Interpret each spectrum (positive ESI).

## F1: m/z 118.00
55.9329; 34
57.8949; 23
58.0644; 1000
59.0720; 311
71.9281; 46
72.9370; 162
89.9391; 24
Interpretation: Likely inorganic or metal-containing ion. This scan alone may not settle the call. RT 532 s.

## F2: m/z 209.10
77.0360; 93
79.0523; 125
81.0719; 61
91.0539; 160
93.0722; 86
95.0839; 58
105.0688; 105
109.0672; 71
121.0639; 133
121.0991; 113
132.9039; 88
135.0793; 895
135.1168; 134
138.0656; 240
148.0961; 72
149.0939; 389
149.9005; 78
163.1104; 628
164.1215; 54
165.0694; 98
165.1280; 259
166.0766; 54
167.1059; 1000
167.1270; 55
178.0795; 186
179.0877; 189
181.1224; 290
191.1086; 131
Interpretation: Likely inorganic or metal-containing ion. This scan alone may not settle the call. RT 533 s.

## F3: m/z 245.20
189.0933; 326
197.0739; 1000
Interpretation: Likely inorganic or metal-containing ion. This scan alone may not settle the call. RT 533 s.

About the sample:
Sample origin: Mus musculus
Acquired on: ABI Sciex 5600 TripleTOF
Sample: genotype: Ahr heterozygous (Ahr+/-); treatment: none (chow diet); material: serum; chromatography: Reversed phase; ACQUITY UPLC BEH C18 (100 x 2.1mm,1.7um)
Project: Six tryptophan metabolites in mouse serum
